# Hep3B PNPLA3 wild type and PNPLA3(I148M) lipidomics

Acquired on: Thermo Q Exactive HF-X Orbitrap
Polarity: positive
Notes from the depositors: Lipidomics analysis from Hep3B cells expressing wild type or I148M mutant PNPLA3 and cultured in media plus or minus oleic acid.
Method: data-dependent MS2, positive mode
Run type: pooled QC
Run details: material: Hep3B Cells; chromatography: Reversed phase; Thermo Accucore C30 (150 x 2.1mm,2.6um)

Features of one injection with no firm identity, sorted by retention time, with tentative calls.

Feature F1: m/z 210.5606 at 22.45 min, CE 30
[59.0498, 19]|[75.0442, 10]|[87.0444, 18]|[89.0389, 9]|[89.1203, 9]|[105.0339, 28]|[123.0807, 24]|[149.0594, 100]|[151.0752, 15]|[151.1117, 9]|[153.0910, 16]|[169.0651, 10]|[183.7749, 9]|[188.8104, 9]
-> Not annotated. The spectrum may be mixed.

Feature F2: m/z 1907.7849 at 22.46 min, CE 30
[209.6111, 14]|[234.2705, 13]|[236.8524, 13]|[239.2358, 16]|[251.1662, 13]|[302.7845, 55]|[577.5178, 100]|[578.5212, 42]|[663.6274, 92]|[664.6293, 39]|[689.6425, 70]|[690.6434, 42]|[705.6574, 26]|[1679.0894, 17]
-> The ion is C122H236NO12+. This ion alone may not settle the call. Much of the strong signal is not assigned to this ion.

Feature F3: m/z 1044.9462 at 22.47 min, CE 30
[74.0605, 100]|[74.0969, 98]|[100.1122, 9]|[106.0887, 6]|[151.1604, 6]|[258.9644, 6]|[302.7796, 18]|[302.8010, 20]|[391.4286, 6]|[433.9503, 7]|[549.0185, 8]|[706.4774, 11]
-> Unassigned. The spectrum may be mixed.

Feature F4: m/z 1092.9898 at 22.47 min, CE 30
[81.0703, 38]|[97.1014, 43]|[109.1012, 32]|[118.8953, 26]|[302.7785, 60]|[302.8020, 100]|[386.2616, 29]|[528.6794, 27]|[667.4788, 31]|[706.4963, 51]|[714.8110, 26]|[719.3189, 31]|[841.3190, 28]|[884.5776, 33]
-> No annotation.

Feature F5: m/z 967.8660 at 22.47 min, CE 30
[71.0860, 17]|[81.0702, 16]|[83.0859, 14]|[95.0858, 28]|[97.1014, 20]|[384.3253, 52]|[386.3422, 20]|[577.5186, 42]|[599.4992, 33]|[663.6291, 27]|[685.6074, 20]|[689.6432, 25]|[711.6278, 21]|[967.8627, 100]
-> No annotation.

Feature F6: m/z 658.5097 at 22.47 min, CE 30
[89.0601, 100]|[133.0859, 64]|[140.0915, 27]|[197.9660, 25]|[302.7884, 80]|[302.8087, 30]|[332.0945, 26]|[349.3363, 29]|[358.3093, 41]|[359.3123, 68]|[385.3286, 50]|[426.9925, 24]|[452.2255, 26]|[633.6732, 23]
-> No confident match or formula. The spectrum may be mixed.

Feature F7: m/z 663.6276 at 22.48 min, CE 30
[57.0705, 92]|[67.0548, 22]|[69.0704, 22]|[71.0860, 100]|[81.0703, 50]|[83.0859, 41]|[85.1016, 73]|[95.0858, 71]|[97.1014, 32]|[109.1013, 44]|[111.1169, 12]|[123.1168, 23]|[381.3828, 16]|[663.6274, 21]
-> Ion formula probably C43H83O4+. (p = 0.74).
Peak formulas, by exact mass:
663.6274 precursor
123.1168 C9H15+
111.1169 C8H15+
109.1013 C8H13+
97.1014 C7H13+
95.0858 C7H11+
85.1016 C6H13+
83.0859 C6H11+
81.0703 C6H9+
71.0860 C5H11+
69.0704 C5H9+
67.0548 C5H7+
57.0705 C4H9+

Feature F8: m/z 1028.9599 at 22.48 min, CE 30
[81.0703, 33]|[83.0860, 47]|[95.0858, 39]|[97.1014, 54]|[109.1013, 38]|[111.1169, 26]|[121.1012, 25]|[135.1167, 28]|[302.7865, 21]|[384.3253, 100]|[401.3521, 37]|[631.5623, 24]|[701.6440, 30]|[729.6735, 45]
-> No annotation.

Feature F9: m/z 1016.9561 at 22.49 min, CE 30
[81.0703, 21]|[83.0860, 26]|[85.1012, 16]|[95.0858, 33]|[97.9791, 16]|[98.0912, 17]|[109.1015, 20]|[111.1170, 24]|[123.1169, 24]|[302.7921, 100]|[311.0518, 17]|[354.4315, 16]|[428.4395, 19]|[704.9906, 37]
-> Ion formula probably C65H126NO6+. Much of the strong signal is not assigned to this ion.

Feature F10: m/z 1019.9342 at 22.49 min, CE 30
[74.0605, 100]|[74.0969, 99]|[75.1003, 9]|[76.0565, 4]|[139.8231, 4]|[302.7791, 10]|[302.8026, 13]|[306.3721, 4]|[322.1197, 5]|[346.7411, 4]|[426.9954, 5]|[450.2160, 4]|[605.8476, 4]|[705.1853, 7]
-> No confident match or formula. The spectrum may be mixed.

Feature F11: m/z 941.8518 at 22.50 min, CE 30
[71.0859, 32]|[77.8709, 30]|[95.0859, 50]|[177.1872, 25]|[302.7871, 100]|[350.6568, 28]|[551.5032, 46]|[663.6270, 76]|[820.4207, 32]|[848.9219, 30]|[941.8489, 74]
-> No annotation.

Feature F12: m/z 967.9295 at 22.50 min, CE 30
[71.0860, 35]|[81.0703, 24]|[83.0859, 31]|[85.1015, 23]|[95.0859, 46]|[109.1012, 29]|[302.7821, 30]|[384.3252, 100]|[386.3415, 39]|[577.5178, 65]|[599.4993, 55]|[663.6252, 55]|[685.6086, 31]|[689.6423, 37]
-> No confident match or formula. The spectrum may be mixed.

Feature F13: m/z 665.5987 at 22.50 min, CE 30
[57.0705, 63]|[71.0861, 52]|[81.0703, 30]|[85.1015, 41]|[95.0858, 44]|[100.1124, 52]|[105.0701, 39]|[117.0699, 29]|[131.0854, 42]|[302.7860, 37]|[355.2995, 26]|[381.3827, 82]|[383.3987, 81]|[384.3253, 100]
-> Unknown.

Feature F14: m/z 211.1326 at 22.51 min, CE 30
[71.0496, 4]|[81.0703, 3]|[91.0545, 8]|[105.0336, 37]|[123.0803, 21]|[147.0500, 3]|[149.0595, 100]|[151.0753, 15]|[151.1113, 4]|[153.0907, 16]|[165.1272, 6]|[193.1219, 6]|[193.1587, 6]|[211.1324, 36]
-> C12H19O3+; most likely C12H18O3 as [M+H]+. No structure assigned. (p = 0.88).
Peak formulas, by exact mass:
211.1324 precursor
193.1219 C12H17O2+ loss of H2O
165.1272 C11H17O+ loss of CH2O2
153.0907 C9H13O2+ loss of C3H6O
151.1113 C10H15O+ loss of C2H4O2
151.0753 C9H11O2+ loss of C3H8O
149.0595 C9H9O2+ loss of C3H10O
123.0803 C8H11O+ loss of C4H8O2
105.0336 C7H5O+
91.0545 C7H7+

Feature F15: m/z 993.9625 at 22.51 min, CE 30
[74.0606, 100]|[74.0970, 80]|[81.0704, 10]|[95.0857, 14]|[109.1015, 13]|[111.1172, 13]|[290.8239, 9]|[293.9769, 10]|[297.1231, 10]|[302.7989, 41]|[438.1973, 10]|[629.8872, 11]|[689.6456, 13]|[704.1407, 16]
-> Not annotated.

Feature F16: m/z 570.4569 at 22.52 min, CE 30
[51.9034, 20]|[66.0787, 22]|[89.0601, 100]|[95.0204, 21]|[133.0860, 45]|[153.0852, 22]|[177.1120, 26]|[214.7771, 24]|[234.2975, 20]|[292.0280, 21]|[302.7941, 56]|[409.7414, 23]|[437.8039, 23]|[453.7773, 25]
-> Ion formula probably C29H64NO9+. This spectrum alone may not be enough to confirm it. Much of the strong signal is not assigned to this ion.

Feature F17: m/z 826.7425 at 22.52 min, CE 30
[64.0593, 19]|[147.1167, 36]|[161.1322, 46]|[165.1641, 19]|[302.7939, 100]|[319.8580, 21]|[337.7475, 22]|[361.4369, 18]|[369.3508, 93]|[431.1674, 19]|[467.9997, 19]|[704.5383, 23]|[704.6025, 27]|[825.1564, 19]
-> Unknown.

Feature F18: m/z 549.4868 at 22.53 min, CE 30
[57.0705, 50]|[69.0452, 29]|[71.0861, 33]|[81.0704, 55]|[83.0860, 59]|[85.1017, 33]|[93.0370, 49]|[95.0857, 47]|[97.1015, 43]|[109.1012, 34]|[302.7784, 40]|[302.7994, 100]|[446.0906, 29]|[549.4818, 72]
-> Not annotated.

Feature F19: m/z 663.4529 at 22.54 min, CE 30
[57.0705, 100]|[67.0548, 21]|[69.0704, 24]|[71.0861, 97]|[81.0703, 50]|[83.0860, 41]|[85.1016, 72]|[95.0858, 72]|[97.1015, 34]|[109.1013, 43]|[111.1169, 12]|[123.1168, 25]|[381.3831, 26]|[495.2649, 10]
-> C42H64O4P+; most likely C42H63O4P as [M+H]+. No structure assigned. A better scan would help confirm this. (p = 0.76) The spectrum may be mixed.
Chance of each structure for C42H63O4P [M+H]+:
25% Tris(2,4-di-tert-butylphenyl)phosphate, CC(C)(C)c1ccc(OP(=O)(Oc2ccc(C(C)(C)C)cc2C(C)(C)C)Oc2ccc(C(C)(C)C)cc2C(C)(C)C)c(C(C)(C)C)c1
75% other
Peak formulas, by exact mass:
123.1168 C9H15+
111.1169 C8H15+
109.1013 C8H13+
97.1015 C7H13+
95.0858 C7H11+
85.1016 C6H13+
83.0860 C6H11+
81.0703 C6H9+
71.0861 C5H11+
69.0704 C5H9+
67.0548 C5H7+
57.0705 C4H9+

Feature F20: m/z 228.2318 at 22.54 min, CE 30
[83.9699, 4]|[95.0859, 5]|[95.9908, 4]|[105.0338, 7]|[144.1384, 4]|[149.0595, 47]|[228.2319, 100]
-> Unknown.

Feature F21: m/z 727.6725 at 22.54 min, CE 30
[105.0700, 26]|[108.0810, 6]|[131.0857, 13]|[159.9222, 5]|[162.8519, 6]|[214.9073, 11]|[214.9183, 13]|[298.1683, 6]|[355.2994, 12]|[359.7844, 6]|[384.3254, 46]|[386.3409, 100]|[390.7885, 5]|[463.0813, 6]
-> Candidate ion formulas, none certain: C45H92O4P+ (39% of fragment height).

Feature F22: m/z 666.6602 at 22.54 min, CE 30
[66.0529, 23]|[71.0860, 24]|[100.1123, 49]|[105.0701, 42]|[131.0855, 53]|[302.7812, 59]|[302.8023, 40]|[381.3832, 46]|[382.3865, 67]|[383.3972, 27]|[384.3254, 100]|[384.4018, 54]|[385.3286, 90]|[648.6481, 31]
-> Not annotated. The spectrum may be mixed.

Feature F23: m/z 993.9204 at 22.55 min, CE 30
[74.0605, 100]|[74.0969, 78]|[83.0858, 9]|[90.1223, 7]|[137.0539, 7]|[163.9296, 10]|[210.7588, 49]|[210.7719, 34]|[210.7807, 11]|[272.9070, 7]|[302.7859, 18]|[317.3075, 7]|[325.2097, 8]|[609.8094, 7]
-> No confident match or formula. The spectrum may be mixed.

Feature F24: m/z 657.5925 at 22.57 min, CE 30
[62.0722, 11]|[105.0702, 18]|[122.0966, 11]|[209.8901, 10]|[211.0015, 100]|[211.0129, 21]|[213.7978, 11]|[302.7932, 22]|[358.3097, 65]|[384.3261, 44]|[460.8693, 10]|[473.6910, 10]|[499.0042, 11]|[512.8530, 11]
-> Unknown.

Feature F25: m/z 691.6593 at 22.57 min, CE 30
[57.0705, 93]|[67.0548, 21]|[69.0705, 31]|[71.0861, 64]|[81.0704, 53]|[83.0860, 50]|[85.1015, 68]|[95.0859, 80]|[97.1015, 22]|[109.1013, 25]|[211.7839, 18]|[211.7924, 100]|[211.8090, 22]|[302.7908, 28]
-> Ion formula probably C45H87O4+. (p = 0.69).
Peak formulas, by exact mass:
109.1013 C8H13+
97.1015 C7H13+
95.0859 C7H11+
85.1015 C6H13+
83.0860 C6H11+
81.0704 C6H9+
71.0861 C5H11+
69.0705 C5H9+
67.0548 C5H7+
57.0705 C4H9+

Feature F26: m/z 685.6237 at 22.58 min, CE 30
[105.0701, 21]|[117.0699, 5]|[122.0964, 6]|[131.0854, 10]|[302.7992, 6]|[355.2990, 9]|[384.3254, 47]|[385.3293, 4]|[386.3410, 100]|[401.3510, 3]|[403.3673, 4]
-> Ion formula probably C44H81N2O3+.

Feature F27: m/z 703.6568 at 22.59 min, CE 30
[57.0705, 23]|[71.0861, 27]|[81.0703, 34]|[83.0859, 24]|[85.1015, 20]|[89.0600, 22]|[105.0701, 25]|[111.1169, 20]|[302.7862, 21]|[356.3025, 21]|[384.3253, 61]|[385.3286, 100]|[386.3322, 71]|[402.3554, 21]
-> Unknown. The spectrum may be mixed.

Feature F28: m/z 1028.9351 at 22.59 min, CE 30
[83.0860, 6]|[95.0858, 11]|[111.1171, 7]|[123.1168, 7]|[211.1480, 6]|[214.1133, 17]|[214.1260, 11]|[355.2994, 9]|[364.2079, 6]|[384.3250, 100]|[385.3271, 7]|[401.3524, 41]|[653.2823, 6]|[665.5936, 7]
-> Unknown.

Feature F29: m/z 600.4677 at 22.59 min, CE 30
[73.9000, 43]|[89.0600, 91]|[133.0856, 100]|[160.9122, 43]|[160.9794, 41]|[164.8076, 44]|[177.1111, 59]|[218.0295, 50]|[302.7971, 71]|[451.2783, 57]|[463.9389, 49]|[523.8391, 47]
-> Polidocanol, CCCCCCCCCCCCOCCOCCOCCOCCOCCOCCOCCOCCOCCO or a close isomer (C30H62O10, [M+NH4]+). Much of the strong signal is not assigned to this ion.
